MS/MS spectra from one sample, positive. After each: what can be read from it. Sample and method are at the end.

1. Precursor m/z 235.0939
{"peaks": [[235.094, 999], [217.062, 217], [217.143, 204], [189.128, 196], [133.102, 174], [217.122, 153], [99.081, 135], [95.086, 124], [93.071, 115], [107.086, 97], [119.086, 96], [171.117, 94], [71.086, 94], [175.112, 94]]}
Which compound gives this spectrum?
Ion C11H16NaO4+, likely [M+Na]+ of C11H16O4; structure open. Another ion of the same compound would help confirm this. Estimated probability 0.71. Observed at 11.3 min.
Fragment ions: 71.086 C5H11+; 93.071 C7H9+; 95.086 C7H11+; 99.081 C6H11O+; 107.086 C8H11+; 119.086 C9H11+; 133.102 C10H13+; 235.094 C11H16NaO4+ precursor

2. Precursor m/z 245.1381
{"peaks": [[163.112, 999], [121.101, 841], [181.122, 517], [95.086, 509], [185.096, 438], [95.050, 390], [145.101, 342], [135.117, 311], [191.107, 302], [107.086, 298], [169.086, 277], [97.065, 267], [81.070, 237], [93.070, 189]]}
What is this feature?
Composition C12H21O5+; not identified further. This scan alone may not settle the call. Estimated probability 0.93. Observed at 11.2 min.
Fragment ions: 81.070 C6H9+; 93.070 C7H9+; 95.050 C6H7O+; 95.086 C7H11+; 97.065 C6H9O+; 107.086 C8H11+; 121.101 C9H13+; 135.117 C10H15+; 145.101 C11H13+; 163.112 C11H15O+ (loss of CH6O4); 169.086 C9H13O3+ (loss of C3H8O2); 181.122 C11H17O2+ (loss of CH2O2 + H2O); 191.107 C12H15O2+ (loss of 3 H2O)

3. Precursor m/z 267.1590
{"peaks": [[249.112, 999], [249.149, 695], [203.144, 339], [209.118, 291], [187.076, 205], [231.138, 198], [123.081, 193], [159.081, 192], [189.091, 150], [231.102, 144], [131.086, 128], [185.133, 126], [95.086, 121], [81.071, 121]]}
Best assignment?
Composition C15H23O4+; not identified further. Estimated probability 0.99. Observed at 11.2 min.
Fragment ions: 81.071 C6H9+; 95.086 C7H11+; 123.081 C8H11O+; 131.086 C10H11+; 185.133 C14H17+ (loss of CH6O4); 187.076 C12H11O2+ (loss of C3H12O2); 189.091 C12H13O2+ (loss of C3H10O2); 203.144 C14H19O+ (loss of CH2O2 + H2O); 209.118 C12H17O3+ (loss of C3H6O); 231.138 C15H19O2+ (loss of 2 H2O); 249.149 C15H21O3+ (loss of H2O)

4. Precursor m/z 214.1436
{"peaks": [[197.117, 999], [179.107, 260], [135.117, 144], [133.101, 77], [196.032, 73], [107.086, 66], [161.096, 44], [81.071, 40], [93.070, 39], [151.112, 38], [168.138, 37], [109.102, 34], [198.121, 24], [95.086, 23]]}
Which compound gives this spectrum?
Likely Loliolide, CC1(C)CC(O)CC2(C)OC(=O)C=C12 (C11H16O3, [M+NH4]+). Estimated probability 0.75. Observed at 11.2 min.
Fragment ions: 81.071 C6H9+; 107.086 C8H11+; 133.101 C10H13+ (loss of CH7NO3); 135.117 C10H15+ (loss of CH5NO3); 161.096 C11H13O+ (loss of 2 H2O + NH3); 179.107 C11H15O2+ (loss of H2O + NH3); 197.117 C11H17O3+ (loss of NH3)
Structure candidates for C11H16O3 [M+NH4]+, most likely first: Loliolide, CC1(C)CC(O)CC2(C)OC(=O)C=C12, p=0.75; 8-hydroxy-5,5-dimethyl-4-oxatricyclo[5.2.1.02,6]decan-3-one, CC1(C)OC(=O)C2C3CC(O)C(C3)C21, p=0.07; other, p=0.18

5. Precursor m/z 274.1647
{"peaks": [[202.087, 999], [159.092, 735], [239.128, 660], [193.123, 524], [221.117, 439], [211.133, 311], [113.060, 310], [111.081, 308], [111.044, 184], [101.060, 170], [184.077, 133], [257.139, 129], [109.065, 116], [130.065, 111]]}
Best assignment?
Tentative composition C13H24NO5+. Estimated probability 0.63. Observed at 11.1 min.
Fragment ions: 101.060 C5H9O2+; 109.065 C7H9O+; 111.044 C6H7O2+; 111.081 C7H11O+; 113.060 C6H9O2+; 193.123 C12H17O2+ (loss of CH7NO3); 211.133 C12H19O3+ (loss of CH5NO2); 221.117 C13H17O3+ (loss of 2 H2O + NH3); 239.128 C13H19O4+ (loss of H2O + NH3); 257.139 C13H21O5+ (loss of NH3)

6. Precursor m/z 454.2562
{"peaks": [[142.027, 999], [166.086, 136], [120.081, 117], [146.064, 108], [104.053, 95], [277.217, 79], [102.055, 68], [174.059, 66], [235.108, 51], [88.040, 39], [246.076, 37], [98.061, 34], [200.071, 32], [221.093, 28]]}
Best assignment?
Low-mass fragments fit 120.081 C8H10N+, 102.055 C4H8NO2+. Observed at 11.2 min.

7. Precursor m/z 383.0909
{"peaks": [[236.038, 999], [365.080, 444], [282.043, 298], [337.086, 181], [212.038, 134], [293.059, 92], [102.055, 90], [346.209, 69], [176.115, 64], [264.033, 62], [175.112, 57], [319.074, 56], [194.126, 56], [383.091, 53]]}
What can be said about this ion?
Ion C16H19N2O7S+, likely [M+H]+ of C16H18N2O7S; structure open. Likely class: Carboxylic acids and derivatives. Estimated probability 0.81. Observed at 11.4 min.
Fragment ions: 102.055 C4H8NO2+; 175.112 C12H15O+; 212.038 C9H10NO3S+; 236.038 C11H10NO3S+; 264.033 C12H10NO4S+; 282.043 C12H12NO5S+; 293.059 C13H13N2O4S+ (loss of C3H6O3); 319.074 C15H15N2O4S+ (loss of CH2O2 + H2O); 337.086 C15H17N2O5S+ (loss of CH2O2); 365.080 C16H17N2O6S+ (loss of H2O); 383.091 C16H19N2O7S+ precursor

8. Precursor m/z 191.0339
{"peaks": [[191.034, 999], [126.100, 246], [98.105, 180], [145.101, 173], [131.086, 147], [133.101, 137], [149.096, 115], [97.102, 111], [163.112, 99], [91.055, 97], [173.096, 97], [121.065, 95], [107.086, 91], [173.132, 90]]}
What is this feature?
Tentative composition C10H7O4+. This scan alone may not settle the call. Observed at 11.2 min.

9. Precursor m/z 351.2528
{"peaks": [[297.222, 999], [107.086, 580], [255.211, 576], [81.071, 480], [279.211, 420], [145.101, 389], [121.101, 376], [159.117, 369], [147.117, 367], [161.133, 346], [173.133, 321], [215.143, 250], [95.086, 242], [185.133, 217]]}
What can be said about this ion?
Ion C21H35O4+, likely [M+H]+ of C21H34O4; structure open. Estimated probability 0.86. Observed at 11.2 min.
Fragment ions: 81.071 C6H9+; 95.086 C7H11+; 107.086 C8H11+; 121.101 C9H13+; 145.101 C11H13+; 147.117 C11H15+; 159.117 C12H15+; 161.133 C12H17+; 173.133 C13H17+; 185.133 C14H17+; 255.211 C19H27+ (loss of C2H8O4); 279.211 C21H27+ (loss of H8O4); 297.222 C21H29O+ (loss of 3 H2O)

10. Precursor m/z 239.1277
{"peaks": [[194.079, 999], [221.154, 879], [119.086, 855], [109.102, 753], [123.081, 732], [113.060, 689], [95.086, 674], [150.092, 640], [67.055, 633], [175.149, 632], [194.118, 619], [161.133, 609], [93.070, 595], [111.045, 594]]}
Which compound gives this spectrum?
Composition C13H19O4+; not identified further. Estimated probability 0.98. Observed at 11.2 min.
Fragment ions: 67.055 C5H7+; 93.070 C7H9+; 95.086 C7H11+; 109.102 C8H13+; 111.045 C6H7O2+; 113.060 C6H9O2+; 119.086 C9H11+; 123.081 C8H11O+; 161.133 C12H17+ (loss of CH2O4)

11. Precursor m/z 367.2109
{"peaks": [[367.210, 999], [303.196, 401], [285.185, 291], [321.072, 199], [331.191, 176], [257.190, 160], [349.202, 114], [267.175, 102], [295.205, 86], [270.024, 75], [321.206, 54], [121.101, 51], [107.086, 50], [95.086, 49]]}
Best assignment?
Neutral losses: H2O to 349.202, 2 H2O to 331.191, CH2O2 to 321.206, CH2O2 + H2O to 303.196. Low-mass fragments fit 121.101 C9H13+, 107.086 C8H11+, 95.086 C7H11+. Observed at 11.2 min.

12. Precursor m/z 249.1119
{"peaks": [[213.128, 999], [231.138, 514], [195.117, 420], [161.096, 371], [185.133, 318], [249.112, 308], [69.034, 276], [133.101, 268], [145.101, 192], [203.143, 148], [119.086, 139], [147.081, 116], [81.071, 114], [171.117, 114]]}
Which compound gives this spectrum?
Tentative composition C14H17O4+. This scan alone may not settle the call. Observed at 11.3 min.

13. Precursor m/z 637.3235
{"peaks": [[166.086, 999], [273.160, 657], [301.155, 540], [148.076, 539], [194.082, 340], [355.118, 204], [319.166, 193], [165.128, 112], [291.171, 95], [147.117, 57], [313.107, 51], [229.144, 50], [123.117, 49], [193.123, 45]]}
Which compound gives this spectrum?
Tentative composition C34H45N4O8+. Estimated probability 0.51. Observed at 11.4 min.
Fragment ions: 123.117 C9H15+; 147.117 C11H15+; 148.076 C9H10NO+; 165.128 C11H17O+; 166.086 C9H12NO2+; 193.123 C12H17O2+; 194.082 C10H12NO3+; 229.144 C12H21O4+; 273.160 C16H21N2O2+; 291.171 C16H23N2O3+; 301.155 C17H21N2O3+; 313.107 C18H17O5+; 319.166 C17H23N2O4+; 355.118 C20H19O6+

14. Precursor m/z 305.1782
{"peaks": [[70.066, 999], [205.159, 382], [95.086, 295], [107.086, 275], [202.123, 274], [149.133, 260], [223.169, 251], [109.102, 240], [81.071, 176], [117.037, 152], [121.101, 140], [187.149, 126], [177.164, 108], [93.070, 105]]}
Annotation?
Low-mass fragments fit 149.133 C11H17+, 121.101 C9H13+, 109.102 C8H13+, 107.086 C8H11+, 95.086 C7H11+, 93.070 C7H9+, 81.071 C6H9+, 70.066 C4H8N+. Commonly read as 70.066 (proline immonium), though other structures fit. Formula candidates: C18H26ClN2+ 0.12. Observed at 11.4 min.

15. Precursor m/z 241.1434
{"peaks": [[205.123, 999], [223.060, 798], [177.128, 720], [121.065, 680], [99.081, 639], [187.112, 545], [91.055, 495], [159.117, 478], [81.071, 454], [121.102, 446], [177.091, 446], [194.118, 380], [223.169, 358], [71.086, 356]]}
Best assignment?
Neutral losses: 2 H2O to 205.123, 3 H2O to 187.112, CH2O2 + H2O to 177.128. Low-mass fragments fit 121.102 C9H13+, 99.081 C6H11O+, 91.055 C7H7+, 81.071 C6H9+, 71.086 C5H11+. Commonly read as 91.055 (benzyl or tropylium), though other structures fit. Observed at 11.3 min.

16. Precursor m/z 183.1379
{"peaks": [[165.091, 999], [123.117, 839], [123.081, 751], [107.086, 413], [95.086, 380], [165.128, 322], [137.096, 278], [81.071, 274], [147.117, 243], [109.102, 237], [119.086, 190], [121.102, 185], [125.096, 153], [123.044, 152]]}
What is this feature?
Ion C11H19O2+, likely [M+H]+ of C11H18O2; structure open. Estimated probability 0.95. Observed at 11.3 min.
Fragment ions: 81.071 C6H9+; 95.086 C7H11+ (loss of C4H8O2); 107.086 C8H11+ (loss of C3H8O2); 109.102 C8H13+ (loss of C3H6O2); 119.086 C9H11+ (loss of C2H8O2); 121.102 C9H13+ (loss of C2H6O2); 123.081 C8H11O+ (loss of C3H8O); 123.117 C9H15+ (loss of C2H4O2); 125.096 C8H13O+ (loss of C3H6O); 137.096 C9H13O+ (loss of C2H6O); 147.117 C11H15+ (loss of 2 H2O); 165.128 C11H17O+ (loss of H2O)

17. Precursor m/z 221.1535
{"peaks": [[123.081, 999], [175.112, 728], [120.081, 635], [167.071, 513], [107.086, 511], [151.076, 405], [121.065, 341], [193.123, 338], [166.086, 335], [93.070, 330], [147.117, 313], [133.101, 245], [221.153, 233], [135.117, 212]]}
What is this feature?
Neutral losses: C2H4 to 193.123, C2H6O to 175.112. Low-mass fragments fit 147.117 C11H15+, 135.117 C10H15+, 133.101 C10H13+, 107.086 C8H11+, 93.070 C7H9+. Observed at 11.3 min.

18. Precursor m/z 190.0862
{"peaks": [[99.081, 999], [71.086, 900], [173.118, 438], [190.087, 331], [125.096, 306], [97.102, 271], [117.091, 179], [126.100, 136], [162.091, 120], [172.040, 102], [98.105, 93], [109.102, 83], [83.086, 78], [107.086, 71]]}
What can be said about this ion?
Composition C11H12NO2+; not identified further. This scan alone may not settle the call. Observed at 11.3 min.

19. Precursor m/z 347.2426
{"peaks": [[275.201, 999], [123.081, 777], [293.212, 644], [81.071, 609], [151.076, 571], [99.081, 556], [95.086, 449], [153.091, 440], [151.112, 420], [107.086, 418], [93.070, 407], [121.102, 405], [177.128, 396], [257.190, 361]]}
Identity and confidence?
Ion C18H35O6+, likely [M+H]+ of C18H34O6; structure open. Estimated probability 0.90. Observed at 11.1 min.
Fragment ions: 81.071 C6H9+; 93.070 C7H9+; 95.086 C7H11+; 99.081 C6H11O+; 107.086 C8H11+; 121.102 C9H13+; 123.081 C8H11O+; 151.076 C9H11O2+; 151.112 C10H15O+; 153.091 C9H13O2+; 177.128 C12H17O+; 257.190 C18H25O+ (loss of H10O5); 275.201 C18H27O2+ (loss of H8O4); 293.212 C18H29O3+ (loss of 3 H2O)

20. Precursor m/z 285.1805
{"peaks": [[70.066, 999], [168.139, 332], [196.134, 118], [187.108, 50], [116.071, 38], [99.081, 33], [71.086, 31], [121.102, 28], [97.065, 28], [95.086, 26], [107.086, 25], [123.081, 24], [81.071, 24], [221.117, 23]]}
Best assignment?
Ion C14H25N2O4+, likely [M+H]+ of C14H24N2O4; structure open. Likely class: Carboxylic acids and derivatives. Estimated probability 0.81. Observed at 11.2 min.
Fragment ions: 70.066 C4H8N+; 168.139 C10H18NO+; 187.108 C8H15N2O3+ (loss of C6H10O); 196.134 C11H18NO2+ (loss of C3H7NO2)

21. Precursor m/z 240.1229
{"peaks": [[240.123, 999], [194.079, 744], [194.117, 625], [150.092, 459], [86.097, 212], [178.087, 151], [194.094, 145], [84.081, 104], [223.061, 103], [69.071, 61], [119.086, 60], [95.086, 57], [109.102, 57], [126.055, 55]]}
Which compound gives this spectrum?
Ion C12H18NO4+, likely [M+H]+ of C12H17NO4; structure open. Estimated probability 0.81. Observed at 11.2 min.
Fragment ions: 69.071 C5H9+; 84.081 C5H10N+; 86.097 C5H12N+; 95.086 C7H11+; 109.102 C8H13+; 119.086 C9H11+; 126.055 C6H8NO2+; 150.092 C9H12NO+ (loss of C3H6O3); 178.087 C10H12NO2+ (loss of C2H6O2); 194.094 C11H14O3+•; 194.117 C11H16NO2+ (loss of CH2O2); 240.123 C12H18NO4+ precursor

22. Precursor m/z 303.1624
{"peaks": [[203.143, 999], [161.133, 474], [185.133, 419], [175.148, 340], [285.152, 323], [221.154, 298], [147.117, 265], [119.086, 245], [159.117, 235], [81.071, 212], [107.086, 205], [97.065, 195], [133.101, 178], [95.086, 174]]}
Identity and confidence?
Neutral losses: H2O to 285.152. Formula candidates: C15H27O4S+ 0.85; C18H24ClN2+ 0.15. The first would be C15H26O4S as [M+H]+. Under C15H27O4S+: fragments: 285.152 C15H25O3S+, 221.154 C14H21O2+, 203.143 C14H19O+, 185.133 C14H17+, 175.148 C13H19+, 161.133 C12H17+, 159.117 C12H15+, 147.117 C11H15+, 133.101 C10H13+, 119.086 C9H11+, 107.086 C8H11+, 97.065 C6H9O+, 95.086 C7H11+, 81.071 C6H9+. Observed at 11.4 min.

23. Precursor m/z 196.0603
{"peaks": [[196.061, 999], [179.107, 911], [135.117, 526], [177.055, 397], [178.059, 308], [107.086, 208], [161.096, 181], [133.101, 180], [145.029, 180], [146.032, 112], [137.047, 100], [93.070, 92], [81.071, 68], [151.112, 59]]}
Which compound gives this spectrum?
Tentative composition C9H10NO4+. Another ion of the same compound would help confirm this. Some main peaks are unassigned, so the spectrum may be mixed. Observed at 11.1 min.

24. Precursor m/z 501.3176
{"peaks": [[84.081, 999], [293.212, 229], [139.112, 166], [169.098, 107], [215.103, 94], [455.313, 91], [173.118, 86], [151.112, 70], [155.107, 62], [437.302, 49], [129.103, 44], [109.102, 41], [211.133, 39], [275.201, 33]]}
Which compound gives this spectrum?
Formula candidates: C25H45N2O8+ 0.86. The first would be C25H44N2O8 as [M+H]+. Under C25H45N2O8+: main product ions: 455.313 C24H43N2O6+, 437.302 C24H41N2O5+, 293.212 C18H29O3+, 215.103 C9H15N2O4+, 173.118 C9H17O3+, 169.098 C8H13N2O2+, 155.107 C9H15O2+, 151.112 C10H15O+, 139.112 C9H15O+, 129.103 C6H13N2O+, 109.102 C8H13+, 84.081 C5H10N+. Observed at 11.4 min.

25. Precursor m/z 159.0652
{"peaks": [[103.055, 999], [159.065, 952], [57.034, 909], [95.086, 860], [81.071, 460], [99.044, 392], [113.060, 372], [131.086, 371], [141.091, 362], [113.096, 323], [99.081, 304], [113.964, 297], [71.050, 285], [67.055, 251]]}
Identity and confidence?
Ion C7H11O4+, likely [M+H]+ of C7H10O4; structure open. Estimated probability 0.80. Observed at 11.4 min.
Fragment ions: 57.034 C3H5O+; 67.055 C5H7+ (loss of C2H4O4); 71.050 C4H7O+ (loss of C3H4O3); 81.071 C6H9+ (loss of CH2O4); 99.044 C5H7O2+ (loss of C2H4O2); 113.060 C6H9O2+ (loss of CH2O2); 159.065 C7H11O4+ precursor

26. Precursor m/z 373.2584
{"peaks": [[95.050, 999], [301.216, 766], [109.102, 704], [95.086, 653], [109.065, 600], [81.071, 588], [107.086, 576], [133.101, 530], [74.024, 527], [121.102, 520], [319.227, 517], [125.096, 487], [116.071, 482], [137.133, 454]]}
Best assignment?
Neutral losses: 3 H2O to 319.227. Low-mass fragments fit 137.133 C10H17+, 133.101 C10H13+, 121.102 C9H13+, 116.071 C5H10NO2+, 109.102 C8H13+, 107.086 C8H11+, 95.086 C7H11+, 95.050 C6H7O+, 81.071 C6H9+, 74.024 C2H4NO2+. Observed at 11.1 min.

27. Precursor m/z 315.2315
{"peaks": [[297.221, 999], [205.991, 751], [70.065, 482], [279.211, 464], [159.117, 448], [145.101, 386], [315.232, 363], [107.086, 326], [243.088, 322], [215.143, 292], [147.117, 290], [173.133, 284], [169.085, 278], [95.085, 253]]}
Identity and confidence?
Neutral losses: H2O to 297.221, 2 H2O to 279.211. Low-mass fragments fit 173.133 C13H17+, 159.117 C12H15+, 147.117 C11H15+, 145.101 C11H13+, 107.086 C8H11+, 95.085 C7H11+, 70.065 C4H8N+. Commonly read as 70.065 (proline immonium), though other structures fit. Observed at 11.2 min.

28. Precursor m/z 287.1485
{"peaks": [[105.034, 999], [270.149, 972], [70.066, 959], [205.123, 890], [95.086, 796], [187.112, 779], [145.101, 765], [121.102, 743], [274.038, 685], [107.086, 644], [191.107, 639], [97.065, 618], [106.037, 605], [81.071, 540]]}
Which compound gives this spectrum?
Neutral losses: C6H12O6 to 107.086. Low-mass fragments fit 145.101 C11H13+, 121.102 C9H13+, 107.086 C8H11+, 97.065 C6H9O+, 95.086 C7H11+, 81.071 C6H9+, 70.066 C4H8N+. Commonly read as 70.066 (proline immonium), though other structures fit. Observed at 11.1 min.

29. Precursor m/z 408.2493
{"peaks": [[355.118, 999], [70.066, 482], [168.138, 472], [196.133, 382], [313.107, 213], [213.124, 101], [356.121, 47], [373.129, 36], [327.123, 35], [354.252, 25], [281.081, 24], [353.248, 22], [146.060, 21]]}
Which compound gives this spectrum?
Ion C21H34N3O5+, likely [M+H]+ of C21H33N3O5; structure open. Estimated probability 0.92. Observed at 11.4 min.
Fragment ions: 70.066 C4H8N+; 168.138 C10H18NO+; 196.133 C11H18NO2+; 213.124 C10H17N2O3+
Structure candidates for C21H33N3O5 [M+H]+, most likely first: CC(C)CCC(=O)N1CCCC1C(=O)N1CCCC1C(=O)N1CCCC1C(=O)O (in silico), p=0.20; other, p=0.80

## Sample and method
Sample origin: Mus musculus
Acquired on: Q-Exactive
Study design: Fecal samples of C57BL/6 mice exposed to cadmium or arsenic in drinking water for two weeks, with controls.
Time: 2 weeks exposure
Medium: drinking water
Method: nanoLC Q-Exactive positive DDA
Strain: C57BL/6
Material: feces
Data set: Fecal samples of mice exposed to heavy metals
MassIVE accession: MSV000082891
